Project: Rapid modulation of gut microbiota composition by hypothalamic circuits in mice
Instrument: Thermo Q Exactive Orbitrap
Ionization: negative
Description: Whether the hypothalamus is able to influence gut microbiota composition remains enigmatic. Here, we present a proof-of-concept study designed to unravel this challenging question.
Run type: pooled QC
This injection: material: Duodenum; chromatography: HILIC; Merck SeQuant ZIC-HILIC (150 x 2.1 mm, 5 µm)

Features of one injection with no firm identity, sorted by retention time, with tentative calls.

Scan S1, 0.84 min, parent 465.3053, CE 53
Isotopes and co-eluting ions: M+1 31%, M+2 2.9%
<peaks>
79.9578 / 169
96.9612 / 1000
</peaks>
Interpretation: Ion formula C27H45O4S-; adduct and structure open. This scan alone may not settle the call.

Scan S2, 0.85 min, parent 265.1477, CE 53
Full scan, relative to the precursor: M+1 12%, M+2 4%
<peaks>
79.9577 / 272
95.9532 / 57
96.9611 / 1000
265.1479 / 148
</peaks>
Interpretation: Likely inorganic or metal-containing ion. This scan alone may not settle the call.

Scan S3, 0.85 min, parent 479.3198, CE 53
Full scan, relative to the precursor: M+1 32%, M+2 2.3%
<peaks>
79.9577 / 176
96.9611 / 1000 <HO4S->
479.3221 / 111 <C28H47O4S- (precursor)>
</peaks>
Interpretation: Ion C28H47O4S-, likely [M-H]- of C28H48O4S; structure open. Likely class: Steroids and steroid derivatives.

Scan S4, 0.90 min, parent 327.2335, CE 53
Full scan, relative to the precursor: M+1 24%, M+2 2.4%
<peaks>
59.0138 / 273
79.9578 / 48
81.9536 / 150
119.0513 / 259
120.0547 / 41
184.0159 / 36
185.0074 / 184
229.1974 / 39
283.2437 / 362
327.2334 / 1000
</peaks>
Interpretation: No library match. Formula: undetermined. Losses from the precursor: CO2 to 283.2437. By mass alone: 59.0138 C2H3O2-.

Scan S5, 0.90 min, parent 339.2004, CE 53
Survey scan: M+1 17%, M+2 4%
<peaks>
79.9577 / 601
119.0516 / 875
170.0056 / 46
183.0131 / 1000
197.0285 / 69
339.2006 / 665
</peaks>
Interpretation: Likely calcium adduct ion: CaC13H35N2O3S-.

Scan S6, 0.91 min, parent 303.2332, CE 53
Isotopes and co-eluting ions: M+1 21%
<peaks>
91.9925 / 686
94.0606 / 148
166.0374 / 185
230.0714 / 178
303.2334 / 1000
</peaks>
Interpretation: Ion formula probably C20H31O2-. This scan alone may not settle the call. Much of the strong signal is not assigned to this ion.

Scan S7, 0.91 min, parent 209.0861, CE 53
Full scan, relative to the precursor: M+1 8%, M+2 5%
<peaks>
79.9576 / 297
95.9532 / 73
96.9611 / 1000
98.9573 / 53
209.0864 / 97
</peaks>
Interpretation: Likely inorganic or metal-containing ion.

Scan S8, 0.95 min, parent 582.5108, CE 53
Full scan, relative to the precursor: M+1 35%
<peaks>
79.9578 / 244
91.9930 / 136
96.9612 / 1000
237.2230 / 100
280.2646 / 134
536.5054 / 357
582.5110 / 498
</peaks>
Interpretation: Ion formula C35H68NO5-; adduct and structure open. This scan alone may not settle the call. Much of the strong signal is not assigned to this ion.

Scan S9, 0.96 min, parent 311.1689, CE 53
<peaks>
79.9577 / 427
119.0516 / 710
133.0668 / 52 <C9H9O- (loss of C8H18O2S)>
183.0131 / 1000 <C8H7O3S- (loss of C9H20)>
184.0206 / 70
197.0284 / 108 <C9H9O3S- (loss of C8H18)>
223.1706 / 63 <C14H23O2- (loss of C3H4OS)>
311.1702 / 577 <C17H27O3S- (precursor)>
</peaks>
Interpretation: [M-H]- of C17H28O3S; probably C11-LAS, CCCCCCC(CCCC)c1ccc(S(=O)(=O)O)cc1 or a near isomer. Likely class: Benzene and substituted derivatives. The spectrum may be mixed.
Possible structures for C17H28O3S [M-H]- (probability): 4-undecan-3-ylbenzenesulfonic acid, CCCCCCCCC(CC)c1ccc(S(=O)(=O)O)cc1 (0.10) | C11-LAS, CCCCCCC(CCCC)c1ccc(S(=O)(=O)O)cc1 (0.07) | 4-undecan-6-ylbenzenesulfonic acid, CCCCCC(CCCCC)c1ccc(S(=O)(=O)O)cc1 (0.05) | 4-undecan-2-ylbenzenesulfonic acid, CCCCCCCCCC(C)c1ccc(S(=O)(=O)O)cc1 (0.04) | none of these (0.74)

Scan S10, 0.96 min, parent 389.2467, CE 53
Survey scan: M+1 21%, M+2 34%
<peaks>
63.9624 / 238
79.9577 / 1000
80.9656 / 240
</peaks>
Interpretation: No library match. Formula candidates: C19H37N2O4S- (score 0.23, explains 76%).

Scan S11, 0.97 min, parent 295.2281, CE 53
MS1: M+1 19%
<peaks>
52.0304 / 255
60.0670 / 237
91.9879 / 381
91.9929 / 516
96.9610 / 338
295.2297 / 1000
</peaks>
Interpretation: Ion formula probably C18H31O3-. This scan alone may not settle the call. Much of the strong signal is not assigned to this ion.

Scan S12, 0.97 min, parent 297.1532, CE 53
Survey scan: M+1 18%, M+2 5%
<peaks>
79.9578 / 447
91.9895 / 46
119.0517 / 674
183.0131 / 1000 <C8H7O3S- (loss of C8H18)>
184.0213 / 67
197.0289 / 85 <C9H9O3S- (loss of C7H16)>
297.1532 / 485 <C16H25O3S- (precursor)>
</peaks>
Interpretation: Tentatively 4-decan-3-ylbenzenesulfonic acid, CCCCCCCC(CC)c1ccc(S(=O)(=O)O)cc1 or a related isomer (C16H26O3S, [M-H]-). Likely class: Benzene and substituted derivatives.
Possible structures for C16H26O3S [M-H]- (probability): 4-decan-3-ylbenzenesulfonic acid, CCCCCCCC(CC)c1ccc(S(=O)(=O)O)cc1 (0.26) | 4-decan-5-ylbenzenesulfonic acid, CCCCCC(CCCC)c1ccc(S(=O)(=O)O)cc1 (0.13) | C10-LAS, CCCCCCC(CCC)c1ccc(S(=O)(=O)O)cc1 (0.10) | 4-decan-2-ylbenzenesulfonic acid, CCCCCCCCC(C)c1ccc(S(=O)(=O)O)cc1 (0.09) | none of these (0.42)

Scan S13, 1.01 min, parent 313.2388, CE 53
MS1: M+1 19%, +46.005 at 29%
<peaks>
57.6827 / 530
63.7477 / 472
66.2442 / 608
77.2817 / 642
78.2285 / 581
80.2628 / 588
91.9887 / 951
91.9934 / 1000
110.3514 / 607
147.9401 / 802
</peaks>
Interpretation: Ion formula probably C18H33O4-. Much of the strong signal is not assigned to this ion.

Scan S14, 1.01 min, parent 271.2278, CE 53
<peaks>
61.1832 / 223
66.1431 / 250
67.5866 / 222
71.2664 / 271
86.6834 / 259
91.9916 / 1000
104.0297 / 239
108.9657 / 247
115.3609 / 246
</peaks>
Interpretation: Ion formula probably C16H31O3-. Much of the strong signal is not assigned to this ion. The spectrum may be mixed.

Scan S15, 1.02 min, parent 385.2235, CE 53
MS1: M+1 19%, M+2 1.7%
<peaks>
55.0188 / 177 <C3H3O->
57.0345 / 147 <C3H5O->
59.0138 / 129 <C2H3O2->
68.9985 / 65 <C3HO2->
71.0140 / 206 <C3H3O2->
72.9935 / 74 <C2HO3->
73.8880 / 47
75.0091 / 724 <C2H3O3->
79.9578 / 162
83.0144 / 67 <C4H3O2->
85.0300 / 293 <C4H5O2->
91.9902 / 198
253.8403 / 49
302.8490 / 46
346.9163 / 60
385.2238 / 1000 <C20H33O7- (precursor)>
</peaks>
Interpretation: Ion formula probably C20H33O7-.

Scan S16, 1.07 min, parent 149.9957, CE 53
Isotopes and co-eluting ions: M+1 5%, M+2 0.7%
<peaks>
91.9901 / 271
97.9716 / 60
106.0059 / 336
122.0012 / 161 <C2H5NO3P- (loss of CO)>
140.8876 / 52
149.9957 / 1000 <C3H5NO4P- (precursor)>
</peaks>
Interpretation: Ion formula probably C3H5NO4P-.

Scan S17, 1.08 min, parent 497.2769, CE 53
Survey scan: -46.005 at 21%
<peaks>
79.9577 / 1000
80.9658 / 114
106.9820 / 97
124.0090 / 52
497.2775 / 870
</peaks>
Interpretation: Ion formula probably C26H41O9-. Another ion of the same compound would help confirm this. Much of the strong signal is not assigned to this ion.

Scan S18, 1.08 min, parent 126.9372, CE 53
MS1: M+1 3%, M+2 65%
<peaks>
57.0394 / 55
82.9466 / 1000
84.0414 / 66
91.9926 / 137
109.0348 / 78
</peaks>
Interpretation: Likely inorganic or metal-containing ion. This scan alone may not settle the call.

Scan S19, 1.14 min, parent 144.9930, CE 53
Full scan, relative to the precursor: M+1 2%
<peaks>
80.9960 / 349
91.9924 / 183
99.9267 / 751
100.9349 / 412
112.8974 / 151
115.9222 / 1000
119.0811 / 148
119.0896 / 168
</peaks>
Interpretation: Likely inorganic or metal-containing ion.

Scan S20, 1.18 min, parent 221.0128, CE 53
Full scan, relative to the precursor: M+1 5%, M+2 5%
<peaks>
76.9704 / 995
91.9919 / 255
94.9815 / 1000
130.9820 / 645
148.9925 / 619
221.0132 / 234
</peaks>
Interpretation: Likely inorganic or metal-containing ion.

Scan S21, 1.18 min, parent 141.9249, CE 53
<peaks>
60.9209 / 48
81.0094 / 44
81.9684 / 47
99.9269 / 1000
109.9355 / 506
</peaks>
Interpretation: Likely inorganic or metal-containing ion. This scan alone may not settle the call.

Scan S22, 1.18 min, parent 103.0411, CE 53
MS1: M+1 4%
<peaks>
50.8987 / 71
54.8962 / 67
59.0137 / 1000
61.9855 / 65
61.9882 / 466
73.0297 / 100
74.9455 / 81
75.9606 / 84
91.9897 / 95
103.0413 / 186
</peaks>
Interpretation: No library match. Formula: undetermined. Losses from the precursor: CH2O to 73.0297. By mass alone: 73.0297 C3H5O2-, 59.0137 C2H3O2-.
